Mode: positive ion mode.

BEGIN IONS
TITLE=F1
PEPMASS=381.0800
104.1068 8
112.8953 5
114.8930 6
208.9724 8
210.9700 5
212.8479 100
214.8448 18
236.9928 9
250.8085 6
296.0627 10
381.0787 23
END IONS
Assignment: Likely inorganic or metal-containing ion. RT = 0.2 min

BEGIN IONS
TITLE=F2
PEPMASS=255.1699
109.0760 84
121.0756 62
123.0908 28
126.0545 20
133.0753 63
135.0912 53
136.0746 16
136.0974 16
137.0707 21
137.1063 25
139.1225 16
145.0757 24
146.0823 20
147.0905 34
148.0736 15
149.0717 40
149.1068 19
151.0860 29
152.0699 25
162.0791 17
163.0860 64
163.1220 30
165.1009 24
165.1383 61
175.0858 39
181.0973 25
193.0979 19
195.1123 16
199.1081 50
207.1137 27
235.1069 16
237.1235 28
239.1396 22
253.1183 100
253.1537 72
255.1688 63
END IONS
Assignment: Neutral losses: C4H8 to 199.1081. By mass alone: 165.1383 C10H17N2+, 139.1225 C8H15N2+, 109.0760 C6H9N2+. RT = 0.4 min

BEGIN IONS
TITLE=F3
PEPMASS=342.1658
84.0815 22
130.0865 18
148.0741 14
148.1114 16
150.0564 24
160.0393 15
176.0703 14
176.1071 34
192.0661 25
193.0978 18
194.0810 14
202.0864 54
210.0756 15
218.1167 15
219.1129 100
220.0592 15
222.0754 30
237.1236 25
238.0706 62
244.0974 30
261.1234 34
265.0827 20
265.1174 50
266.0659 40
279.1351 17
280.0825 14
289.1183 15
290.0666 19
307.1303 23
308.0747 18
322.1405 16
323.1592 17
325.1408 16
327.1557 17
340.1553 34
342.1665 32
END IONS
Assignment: Best ion formula, uncertain: C15H24N3O6+. RT = 0.4 min.
Assigned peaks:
- m/z 84.0815 C5H10N+
- m/z 130.0865 C6H12NO2+
- m/z 148.0741 C9H10NO+
- m/z 148.1114 C10H14N+
- m/z 160.0393 C9H6NO2+
- m/z 176.0703 C10H10NO2+
- m/z 176.1071 C11H14NO+
- m/z 192.0661 C10H10NO3+
- m/z 193.0978 C10H13N2O2+
- m/z 194.0810 C10H12NO3+
- m/z 202.0864 C12H12NO2+
- m/z 210.0756 C10H12NO4+
- m/z 218.1167 C13H16NO2+
- m/z 219.1129 C12H15N2O2+
- m/z 222.0754 C11H12NO4+
- m/z 237.1236 C12H17N2O3+
- m/z 238.0706 C11H12NO5+
- m/z 244.0974 C14H14NO3+ loss of CH10N2O3
- m/z 261.1234 C14H17N2O3+ loss of CH7NO3
- m/z 265.0827 C12H13N2O5+ loss of C3H11NO
- m/z 265.1174 C13H17N2O4+ loss of C2H7NO2
- m/z 279.1351 C14H19N2O4+ loss of CH5NO2
- m/z 289.1183 C15H17N2O4+ loss of 2 H2O + NH3
- m/z 307.1303 C15H19N2O5+ loss of H2O + NH3
- m/z 325.1408 C15H21N2O6+ loss of NH3
- m/z 342.1665 C15H24N3O6+ precursor

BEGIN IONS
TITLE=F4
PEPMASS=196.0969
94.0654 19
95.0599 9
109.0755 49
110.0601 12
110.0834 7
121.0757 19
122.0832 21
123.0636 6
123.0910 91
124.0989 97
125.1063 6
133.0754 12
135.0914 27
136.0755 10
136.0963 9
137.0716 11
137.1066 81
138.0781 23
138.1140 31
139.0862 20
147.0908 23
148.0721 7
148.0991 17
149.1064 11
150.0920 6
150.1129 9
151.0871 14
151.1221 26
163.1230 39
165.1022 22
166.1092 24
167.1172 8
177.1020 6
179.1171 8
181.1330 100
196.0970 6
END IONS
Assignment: Best ion formula, uncertain: C10H14NO3+. Another ion of the same compound would help confirm this. Some main peaks are unassigned, so the spectrum may be mixed. RT = 0.4 min

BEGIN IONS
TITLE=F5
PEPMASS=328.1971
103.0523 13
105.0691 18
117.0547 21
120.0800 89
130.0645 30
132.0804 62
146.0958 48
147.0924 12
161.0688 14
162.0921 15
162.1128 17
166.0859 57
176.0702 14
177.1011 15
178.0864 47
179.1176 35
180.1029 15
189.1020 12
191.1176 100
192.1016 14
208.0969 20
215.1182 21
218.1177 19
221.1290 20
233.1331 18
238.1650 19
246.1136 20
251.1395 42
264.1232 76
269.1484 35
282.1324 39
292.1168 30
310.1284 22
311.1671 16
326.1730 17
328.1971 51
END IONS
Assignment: By mass alone: 132.0804 C9H10N+. RT = 0.5 min

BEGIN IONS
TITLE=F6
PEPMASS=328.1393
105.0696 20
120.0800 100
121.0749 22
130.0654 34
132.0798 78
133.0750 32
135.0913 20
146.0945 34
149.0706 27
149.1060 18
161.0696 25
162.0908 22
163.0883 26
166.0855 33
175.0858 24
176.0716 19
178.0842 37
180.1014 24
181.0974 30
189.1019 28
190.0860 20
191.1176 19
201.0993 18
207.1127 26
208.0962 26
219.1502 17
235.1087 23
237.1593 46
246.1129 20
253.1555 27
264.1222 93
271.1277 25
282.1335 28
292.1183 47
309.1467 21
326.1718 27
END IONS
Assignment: Likely formula C15H21NO7 ([M+H]+, ion C15H22NO7+). This scan alone may not settle the call. RT = 0.5 min.
Assigned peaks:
- m/z 105.0696 C8H9+
- m/z 120.0800 C8H10N+
- m/z 130.0654 C9H8N+
- m/z 132.0798 C9H10N+
- m/z 146.0945 C10H12N+
- m/z 162.0908 C10H12NO+
- m/z 166.0855 C9H12NO2+
- m/z 176.0716 C10H10NO2+
- m/z 178.0842 C10H12NO2+
- m/z 180.1014 C10H14NO2+
- m/z 190.0860 C11H12NO2+
- m/z 208.0962 C11H14NO3+
- m/z 246.1129 C14H16NO3+ loss of CH6O4
- m/z 264.1222 C14H18NO4+ loss of CH2O2 + H2O
- m/z 282.1335 C14H20NO5+ loss of CH2O2
- m/z 292.1183 C15H18NO5+ loss of 2 H2O

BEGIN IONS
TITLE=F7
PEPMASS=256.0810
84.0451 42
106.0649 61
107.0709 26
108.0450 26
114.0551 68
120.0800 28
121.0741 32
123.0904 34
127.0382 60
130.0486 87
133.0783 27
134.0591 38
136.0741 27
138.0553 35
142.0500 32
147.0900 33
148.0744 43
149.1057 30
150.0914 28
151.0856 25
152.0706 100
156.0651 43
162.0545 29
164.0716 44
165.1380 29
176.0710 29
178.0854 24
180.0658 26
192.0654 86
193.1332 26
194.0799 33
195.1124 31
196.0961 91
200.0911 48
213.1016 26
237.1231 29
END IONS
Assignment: Best ion formula, uncertain: C11H14NO6+. RT = 0.6 min.
Assigned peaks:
- m/z 84.0451 C4H6NO+
- m/z 106.0649 C7H8N+
- m/z 108.0450 C6H6NO+
- m/z 114.0551 C5H8NO2+
- m/z 120.0800 C8H10N+
- m/z 127.0382 C6H7O3+
- m/z 130.0486 C5H8NO3+
- m/z 134.0591 C8H8NO+
- m/z 136.0741 C8H10NO+
- m/z 138.0553 C7H8NO2+
- m/z 142.0500 C6H8NO3+
- m/z 148.0744 C9H10NO+
- m/z 150.0914 C9H12NO+
- m/z 152.0706 C8H10NO2+
- m/z 156.0651 C7H10NO3+
- m/z 162.0545 C9H8NO2+ loss of C2H6O4
- m/z 164.0716 C9H10NO2+ loss of C2H4O4
- m/z 176.0710 C10H10NO2+ loss of CH4O4
- m/z 178.0854 C10H12NO2+ loss of CH2O4
- m/z 180.0658 C9H10NO3+ loss of C2H4O3
- m/z 192.0654 C10H10NO3+ loss of CH2O2 + H2O
- m/z 194.0799 C10H12NO3+ loss of CH2O3
- m/z 200.0911 C9H14NO4+ loss of C2O2

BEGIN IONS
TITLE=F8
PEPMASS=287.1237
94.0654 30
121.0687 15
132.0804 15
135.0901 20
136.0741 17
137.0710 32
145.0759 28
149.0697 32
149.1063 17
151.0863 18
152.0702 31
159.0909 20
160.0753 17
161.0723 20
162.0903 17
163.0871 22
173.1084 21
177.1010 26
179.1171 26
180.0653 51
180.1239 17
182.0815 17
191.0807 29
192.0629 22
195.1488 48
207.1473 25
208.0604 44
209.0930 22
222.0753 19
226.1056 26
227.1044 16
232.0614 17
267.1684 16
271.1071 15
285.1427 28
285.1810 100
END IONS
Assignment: By mass alone: 132.0804 C9H10N+, 94.0654 C6H8N+. RT = 0.6 min

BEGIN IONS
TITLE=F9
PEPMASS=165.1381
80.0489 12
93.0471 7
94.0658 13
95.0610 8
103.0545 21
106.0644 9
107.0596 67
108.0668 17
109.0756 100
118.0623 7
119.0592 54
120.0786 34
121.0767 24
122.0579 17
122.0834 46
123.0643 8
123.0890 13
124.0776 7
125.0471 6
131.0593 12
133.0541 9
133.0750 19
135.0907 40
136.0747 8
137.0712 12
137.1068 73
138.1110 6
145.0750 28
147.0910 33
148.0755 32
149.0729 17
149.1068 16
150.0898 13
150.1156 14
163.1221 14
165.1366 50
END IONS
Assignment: Likely formula C10H16N2 ([M+H]+, ion C10H17N2+). RT = 0.6 min.
Assigned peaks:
- m/z 80.0489 C5H6N+ loss of C5H11N
- m/z 94.0658 C6H8N+ loss of C4H9N
- m/z 95.0610 C5H7N2+ loss of C5H10
- m/z 106.0644 C7H8N+ loss of C3H9N
- m/z 107.0596 C6H7N2+ loss of C4H10
- m/z 109.0756 C6H9N2+ loss of C4H8
- m/z 121.0767 C7H9N2+ loss of C3H8
- m/z 137.1068 C8H13N2+ loss of C2H4
- m/z 165.1366 C10H17N2+ precursor

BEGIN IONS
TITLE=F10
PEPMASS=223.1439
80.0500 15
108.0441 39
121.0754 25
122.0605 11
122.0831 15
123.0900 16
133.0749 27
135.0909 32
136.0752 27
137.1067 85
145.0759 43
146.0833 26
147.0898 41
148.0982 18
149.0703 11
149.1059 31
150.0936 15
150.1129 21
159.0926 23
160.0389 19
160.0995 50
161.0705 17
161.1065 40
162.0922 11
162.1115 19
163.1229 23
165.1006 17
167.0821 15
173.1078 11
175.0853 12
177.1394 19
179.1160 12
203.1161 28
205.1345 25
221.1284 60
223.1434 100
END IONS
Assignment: Ion formula C12H19N2O2+; adduct and structure open. This scan alone may not settle the call. RT = 0.6 min.
Assigned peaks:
- m/z 80.0500 C5H6N+
- m/z 108.0441 C6H6NO+
- m/z 121.0754 C7H9N2+
- m/z 122.0605 C7H8NO+
- m/z 123.0900 C7H11N2+
- m/z 133.0749 C8H9N2+ loss of C4H10O2
- m/z 136.0752 C8H10NO+ loss of C4H9NO
- m/z 137.1067 C8H13N2+ loss of C4H6O2
- m/z 145.0759 C9H9N2+ loss of C3H10O2
- m/z 149.0703 C8H9N2O+ loss of C4H10O
- m/z 159.0926 C10H11N2+ loss of C2H8O2
- m/z 161.0705 C9H9N2O+ loss of C3H10O
- m/z 161.1065 C10H13N2+ loss of C2H6O2
- m/z 162.0922 C10H12NO+ loss of C2H7NO
- m/z 163.1229 C10H15N2+ loss of C2H4O2
- m/z 165.1006 C9H13N2O+ loss of C3H6O
- m/z 167.0821 C8H11N2O2+ loss of C4H8
- m/z 173.1078 C11H13N2+ loss of CH6O2
- m/z 175.0853 C10H11N2O+ loss of C2H8O
- m/z 177.1394 C11H17N2+ loss of CH2O2
- m/z 179.1160 C10H15N2O+ loss of C2H4O
- m/z 205.1345 C12H17N2O+ loss of H2O
- m/z 223.1434 C12H19N2O2+ precursor

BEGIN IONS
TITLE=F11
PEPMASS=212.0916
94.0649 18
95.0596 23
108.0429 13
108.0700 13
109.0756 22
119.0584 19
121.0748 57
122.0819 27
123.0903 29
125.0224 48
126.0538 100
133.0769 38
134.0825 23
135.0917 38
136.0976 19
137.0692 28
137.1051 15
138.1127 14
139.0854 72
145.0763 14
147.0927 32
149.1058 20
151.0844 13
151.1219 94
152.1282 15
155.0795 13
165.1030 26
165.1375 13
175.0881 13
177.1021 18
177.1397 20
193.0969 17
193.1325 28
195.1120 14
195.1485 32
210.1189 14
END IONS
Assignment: Best ion formula, uncertain: C10H14NO4+. This scan alone may not settle the call. Some main peaks are unassigned, so the spectrum may be mixed. RT = 0.7 min

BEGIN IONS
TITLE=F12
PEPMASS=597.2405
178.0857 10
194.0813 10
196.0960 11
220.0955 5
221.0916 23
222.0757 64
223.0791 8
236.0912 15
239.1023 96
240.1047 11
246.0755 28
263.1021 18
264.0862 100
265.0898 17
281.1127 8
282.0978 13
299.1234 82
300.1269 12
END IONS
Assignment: Best ion formula, uncertain: C26H37N4O12+. RT = 0.8 min.
Assigned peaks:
- m/z 178.0857 C10H12NO2+
- m/z 194.0813 C10H12NO3+
- m/z 196.0960 C10H14NO3+
- m/z 220.0955 C12H14NO3+
- m/z 221.0916 C11H13N2O3+
- m/z 222.0757 C11H12NO4+
- m/z 236.0912 C12H14NO4+
- m/z 239.1023 C11H15N2O4+
- m/z 246.0755 C13H12NO4+
- m/z 263.1021 C13H15N2O4+
- m/z 264.0862 C13H14NO5+
- m/z 281.1127 C13H17N2O5+
- m/z 282.0978 C13H16NO6+
- m/z 299.1234 C13H19N2O6+

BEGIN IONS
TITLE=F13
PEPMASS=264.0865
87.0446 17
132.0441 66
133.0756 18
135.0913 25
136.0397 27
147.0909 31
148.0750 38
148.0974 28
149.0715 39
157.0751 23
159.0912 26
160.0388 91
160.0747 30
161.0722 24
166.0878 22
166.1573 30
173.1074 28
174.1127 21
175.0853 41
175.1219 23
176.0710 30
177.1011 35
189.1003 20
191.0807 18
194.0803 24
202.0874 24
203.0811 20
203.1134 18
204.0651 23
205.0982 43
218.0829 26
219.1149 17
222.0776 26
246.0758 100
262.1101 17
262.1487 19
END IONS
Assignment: Likely formula C13H13NO5 ([M+H]+, ion C13H14NO5+). RT = 0.9 min

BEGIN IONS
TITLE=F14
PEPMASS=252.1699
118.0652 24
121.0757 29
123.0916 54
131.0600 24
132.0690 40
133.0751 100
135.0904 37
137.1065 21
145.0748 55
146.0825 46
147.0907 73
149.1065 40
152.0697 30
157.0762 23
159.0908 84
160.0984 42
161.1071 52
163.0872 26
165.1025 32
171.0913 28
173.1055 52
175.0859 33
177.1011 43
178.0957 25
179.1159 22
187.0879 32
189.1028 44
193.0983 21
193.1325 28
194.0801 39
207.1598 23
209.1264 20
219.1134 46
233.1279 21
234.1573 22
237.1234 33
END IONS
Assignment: Neutral losses: H2O to 234.1573, C3H9NO2 to 161.1071. Formula candidates: C13H22N3O2+ (score 0.83, explains 77%). The first would be C13H21N3O2 as [M+H]+. Assuming C13H22N3O2+: peaks explained: 234.1573 C13H20N3O+, 209.1264 C11H17N2O2+, 193.1325 C11H17N2O+, 193.0983 C10H13N2O2+, 189.1028 C11H13N2O+, 179.1159 C10H15N2O+, 178.0957 C9H12N3O+, 177.1011 C10H13N2O+, 175.0859 C10H11N2O+, 173.1055 C11H13N2+, 171.0913 C11H11N2+, 165.1025 C9H13N2O+, 163.0872 C9H11N2O+, 161.1071 C10H13N2+, 159.0908 C10H11N2+, 157.0762 C10H9N2+, 152.0697 C8H10NO2+, 137.1065 C8H13N2+, 133.0751 C8H9N2+, 131.0600 C8H7N2+, 123.0916 C7H11N2+, 121.0757 C7H9N2+, 118.0652 C8H8N+. RT = 1.0 min

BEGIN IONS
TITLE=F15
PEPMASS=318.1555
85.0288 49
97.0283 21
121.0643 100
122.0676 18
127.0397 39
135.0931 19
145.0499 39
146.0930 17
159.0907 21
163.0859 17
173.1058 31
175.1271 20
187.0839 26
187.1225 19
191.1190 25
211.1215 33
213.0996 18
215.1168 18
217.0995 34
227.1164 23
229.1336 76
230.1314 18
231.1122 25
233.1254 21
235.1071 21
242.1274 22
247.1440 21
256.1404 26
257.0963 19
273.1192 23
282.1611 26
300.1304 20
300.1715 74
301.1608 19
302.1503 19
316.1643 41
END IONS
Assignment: Best ion formula, uncertain: C14H24NO7+. This scan alone may not settle the call. RT = 1.2 min

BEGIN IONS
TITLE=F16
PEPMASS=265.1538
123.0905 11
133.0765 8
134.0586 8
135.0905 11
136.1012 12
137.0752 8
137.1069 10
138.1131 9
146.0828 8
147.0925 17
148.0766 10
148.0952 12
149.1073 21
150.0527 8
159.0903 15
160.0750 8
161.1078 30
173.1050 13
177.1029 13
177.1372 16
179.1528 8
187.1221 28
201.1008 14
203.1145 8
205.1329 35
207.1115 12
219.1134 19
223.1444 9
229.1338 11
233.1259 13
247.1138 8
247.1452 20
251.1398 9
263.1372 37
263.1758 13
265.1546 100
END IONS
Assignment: Best ion formula, uncertain: C14H21N2O3+. RT = 1.3 min.
Assigned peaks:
- m/z 123.0905 C7H11N2+
- m/z 133.0765 C8H9N2+
- m/z 134.0586 C8H8NO+
- m/z 137.1069 C8H13N2+
- m/z 148.0766 C9H10NO+
- m/z 148.0952 C6H14NO3+
- m/z 159.0903 C10H11N2+
- m/z 160.0750 C10H10NO+
- m/z 161.1078 C10H13N2+
- m/z 177.1029 C10H13N2O+ loss of C4H8O2
- m/z 177.1372 C11H17N2+ loss of C3H4O3
- m/z 179.1528 C11H19N2+ loss of C3H2O3
- m/z 187.1221 C12H15N2+ loss of C2H6O3
- m/z 201.1008 C12H13N2O+ loss of C2H8O2
- m/z 205.1329 C12H17N2O+ loss of C2H4O2
- m/z 207.1115 C11H15N2O2+ loss of C3H6O
- m/z 219.1134 C12H15N2O2+ loss of C2H6O
- m/z 223.1444 C12H19N2O2+ loss of C2H2O
- m/z 229.1338 C14H17N2O+ loss of 2 H2O
- m/z 233.1259 C13H17N2O2+ loss of CH4O
- m/z 247.1452 C14H19N2O2+ loss of H2O
- m/z 251.1398 C13H19N2O3+ loss of CH2
- m/z 265.1546 C14H21N2O3+ precursor

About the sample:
Species: Solanum tuberosum
Mass spectrometer: maXis
Preparation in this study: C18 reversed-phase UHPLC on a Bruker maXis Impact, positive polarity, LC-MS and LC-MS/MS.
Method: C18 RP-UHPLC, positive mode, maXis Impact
Study: Food potato 2018
